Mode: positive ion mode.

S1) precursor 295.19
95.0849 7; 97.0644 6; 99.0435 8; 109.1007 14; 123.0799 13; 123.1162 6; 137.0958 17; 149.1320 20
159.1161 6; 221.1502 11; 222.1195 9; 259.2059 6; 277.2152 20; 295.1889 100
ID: Fragments with one fitting formula: 159.1161 C12H15+, 149.1320 C11H17+, 137.0958 C9H13O+, 123.1162 C9H15+, 123.0799 C8H11O+, 109.1007 C8H13+, 99.0435 C5H7O2+, 97.0644 C6H9O+, 95.0849 C7H11+. Retention 6.4 min.

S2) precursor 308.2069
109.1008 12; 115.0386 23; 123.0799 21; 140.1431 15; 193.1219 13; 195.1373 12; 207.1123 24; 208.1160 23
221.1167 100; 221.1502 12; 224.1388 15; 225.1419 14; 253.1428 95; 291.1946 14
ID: Fragments with one fitting formula: 140.1431 C9H18N+. Retention 6.6 min.

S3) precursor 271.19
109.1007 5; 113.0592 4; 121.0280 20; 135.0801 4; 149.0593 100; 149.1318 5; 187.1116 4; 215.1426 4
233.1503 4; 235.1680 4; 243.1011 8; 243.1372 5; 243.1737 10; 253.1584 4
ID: Unknown. Retention 6.6 min.

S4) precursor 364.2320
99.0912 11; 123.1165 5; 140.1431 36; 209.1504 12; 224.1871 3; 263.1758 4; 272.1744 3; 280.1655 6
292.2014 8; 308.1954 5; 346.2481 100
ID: Fragments with one fitting formula: 140.1431 C9H18N+, 123.1165 C9H15+, 99.0912 C5H11N2+. Retention 6.6 min.

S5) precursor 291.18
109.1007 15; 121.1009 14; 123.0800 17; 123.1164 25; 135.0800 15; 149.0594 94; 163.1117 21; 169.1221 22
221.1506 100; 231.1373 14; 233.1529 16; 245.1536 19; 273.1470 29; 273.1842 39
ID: Fragments with one fitting formula: 169.1221 C10H17O2+, 123.1164 C9H15+, 109.1007 C8H13+. Retention 6.8 min.

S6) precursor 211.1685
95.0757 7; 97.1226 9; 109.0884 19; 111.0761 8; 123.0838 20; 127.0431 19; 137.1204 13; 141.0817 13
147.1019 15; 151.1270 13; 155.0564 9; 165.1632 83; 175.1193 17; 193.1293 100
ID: Fragments with one fitting formula: 165.1632 C12H21+. Retention 6.8 min.

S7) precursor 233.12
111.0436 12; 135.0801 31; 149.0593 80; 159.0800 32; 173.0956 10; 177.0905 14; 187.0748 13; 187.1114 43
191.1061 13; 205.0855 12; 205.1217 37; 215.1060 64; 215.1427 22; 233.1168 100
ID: Not annotated. Retention 6.9 min.

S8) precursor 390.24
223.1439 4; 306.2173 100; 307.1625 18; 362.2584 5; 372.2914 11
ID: Unassigned. Retention 7.0 min.

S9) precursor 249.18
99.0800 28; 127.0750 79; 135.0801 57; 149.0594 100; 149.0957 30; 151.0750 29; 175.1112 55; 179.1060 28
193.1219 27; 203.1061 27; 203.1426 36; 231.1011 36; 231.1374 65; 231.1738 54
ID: Fragments with one fitting formula: 99.0800 C6H11O+. Retention 7.0 min.

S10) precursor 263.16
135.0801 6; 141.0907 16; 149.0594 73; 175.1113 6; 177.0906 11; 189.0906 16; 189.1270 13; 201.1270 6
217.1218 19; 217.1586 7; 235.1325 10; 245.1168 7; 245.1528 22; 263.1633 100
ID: Fragments with one fitting formula: 141.0907 C8H13O2+. Retention 7.1 min.

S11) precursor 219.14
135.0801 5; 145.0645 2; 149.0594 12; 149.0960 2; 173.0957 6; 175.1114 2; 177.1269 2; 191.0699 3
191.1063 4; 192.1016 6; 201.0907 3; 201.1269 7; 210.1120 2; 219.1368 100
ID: No confident match or formula. Retention 7.1 min.

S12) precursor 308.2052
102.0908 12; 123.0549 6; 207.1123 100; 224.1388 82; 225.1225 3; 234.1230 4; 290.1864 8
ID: Fragments with one fitting formula: 102.0908 C5H12NO+. Retention 7.2 min.

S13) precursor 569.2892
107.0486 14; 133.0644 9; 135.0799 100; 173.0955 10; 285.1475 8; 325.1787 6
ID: Fragments with one fitting formula: 135.0799 C9H11O+, 107.0486 C7H7O+. Retention 7.3 min.

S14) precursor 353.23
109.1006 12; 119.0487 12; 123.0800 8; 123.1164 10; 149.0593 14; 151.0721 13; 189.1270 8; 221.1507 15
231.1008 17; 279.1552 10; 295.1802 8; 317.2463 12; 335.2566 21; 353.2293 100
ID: Fragments with one fitting formula: 123.1164 C9H15+, 123.0800 C8H11O+, 109.1006 C8H13+. Retention 7.4 min.

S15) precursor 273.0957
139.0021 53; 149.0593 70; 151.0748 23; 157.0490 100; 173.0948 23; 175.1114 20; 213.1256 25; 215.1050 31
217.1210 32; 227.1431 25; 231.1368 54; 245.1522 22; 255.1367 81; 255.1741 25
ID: Unknown. Retention 7.4 min.

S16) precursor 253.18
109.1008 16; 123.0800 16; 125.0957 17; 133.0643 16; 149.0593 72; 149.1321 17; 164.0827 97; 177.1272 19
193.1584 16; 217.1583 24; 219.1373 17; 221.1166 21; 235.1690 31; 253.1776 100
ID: Fragments with one fitting formula: 149.1321 C11H17+, 125.0957 C8H13O+, 123.0800 C8H11O+, 109.1008 C8H13+. Retention 7.5 min.

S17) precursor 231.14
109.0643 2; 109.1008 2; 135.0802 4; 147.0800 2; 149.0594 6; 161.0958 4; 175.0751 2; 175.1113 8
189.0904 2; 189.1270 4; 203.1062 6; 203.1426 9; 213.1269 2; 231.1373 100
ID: Fragments with one fitting formula: 109.1008 C8H13+. Retention 7.7 min.

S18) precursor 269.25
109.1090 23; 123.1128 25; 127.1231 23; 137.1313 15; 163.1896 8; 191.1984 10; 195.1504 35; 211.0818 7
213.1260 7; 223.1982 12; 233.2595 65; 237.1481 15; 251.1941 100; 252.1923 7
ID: Not annotated. Retention 7.8 min.

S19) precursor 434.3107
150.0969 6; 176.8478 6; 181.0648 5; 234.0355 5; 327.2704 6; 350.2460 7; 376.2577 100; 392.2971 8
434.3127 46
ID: Unassigned. Retention 7.8 min.

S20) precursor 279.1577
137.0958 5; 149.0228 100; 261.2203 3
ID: Fragments with one fitting formula: 137.0958 C9H13O+. Retention 7.9 min.

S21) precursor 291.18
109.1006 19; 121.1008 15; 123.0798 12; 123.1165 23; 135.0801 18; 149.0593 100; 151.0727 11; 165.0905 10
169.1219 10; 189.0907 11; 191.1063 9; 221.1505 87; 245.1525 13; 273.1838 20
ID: Fragments with one fitting formula: 169.1219 C10H17O2+, 123.1165 C9H15+, 109.1006 C8H13+. Retention 7.9 min.

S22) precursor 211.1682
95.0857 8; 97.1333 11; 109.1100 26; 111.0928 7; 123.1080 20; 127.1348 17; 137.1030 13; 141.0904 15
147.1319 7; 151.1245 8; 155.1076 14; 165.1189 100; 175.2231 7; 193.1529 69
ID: Fragments with one fitting formula: 141.0904 C8H13O2+, 95.0857 C7H11+. Retention 7.9 min.

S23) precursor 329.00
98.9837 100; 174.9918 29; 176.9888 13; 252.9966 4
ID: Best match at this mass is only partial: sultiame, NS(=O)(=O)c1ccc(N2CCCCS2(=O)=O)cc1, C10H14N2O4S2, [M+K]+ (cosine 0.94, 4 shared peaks). Retention 8.0 min.

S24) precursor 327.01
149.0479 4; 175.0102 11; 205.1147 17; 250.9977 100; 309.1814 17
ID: Likely inorganic or metal-containing ion. A better scan would help confirm this. Estimated probability 0.78. Retention 8.0 min.

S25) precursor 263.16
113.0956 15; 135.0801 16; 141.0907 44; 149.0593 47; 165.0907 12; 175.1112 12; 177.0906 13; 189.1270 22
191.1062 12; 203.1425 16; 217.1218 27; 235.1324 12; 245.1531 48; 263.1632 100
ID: Fragments with one fitting formula: 141.0907 C8H13O2+, 113.0956 C7H13O+. Retention 8.1 min.

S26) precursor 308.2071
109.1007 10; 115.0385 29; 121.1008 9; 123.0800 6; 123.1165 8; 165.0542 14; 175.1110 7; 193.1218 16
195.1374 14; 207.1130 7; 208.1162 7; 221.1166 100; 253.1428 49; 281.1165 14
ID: Unassigned. Retention 8.2 min.

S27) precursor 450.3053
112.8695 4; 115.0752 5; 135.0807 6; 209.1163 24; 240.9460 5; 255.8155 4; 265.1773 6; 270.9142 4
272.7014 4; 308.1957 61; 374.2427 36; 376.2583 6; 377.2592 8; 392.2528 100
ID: Fragments with one fitting formula: 135.0807 C9H11O+, 115.0752 C6H11O2+. Retention 8.5 min.

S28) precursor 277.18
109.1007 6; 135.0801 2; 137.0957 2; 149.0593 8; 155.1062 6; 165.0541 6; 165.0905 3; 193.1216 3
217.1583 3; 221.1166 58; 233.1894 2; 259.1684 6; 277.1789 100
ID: Fragments with one fitting formula: 155.1062 C9H15O2+, 109.1007 C8H13+. Retention 8.6 min.

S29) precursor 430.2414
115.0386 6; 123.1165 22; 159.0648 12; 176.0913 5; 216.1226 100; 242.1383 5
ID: Fragments with one fitting formula: 159.0648 C7H11O4+, 123.1165 C9H15+, 115.0386 C5H7O3+. Retention 8.6 min.

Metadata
Source: Homo sapiens
MS platform: LTQ Orbitrap Velos
Preparation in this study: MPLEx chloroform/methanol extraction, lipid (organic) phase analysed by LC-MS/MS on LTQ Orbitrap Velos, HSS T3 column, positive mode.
Sample: time: 12 h; method: lipidomics, positive mode, HSS T3 column, LTQ Orbitrap Velos; treatment: mock infection; material: primary human microvascular endothelial cells; extract: MPLEx chloroform phase (lipids)
Study: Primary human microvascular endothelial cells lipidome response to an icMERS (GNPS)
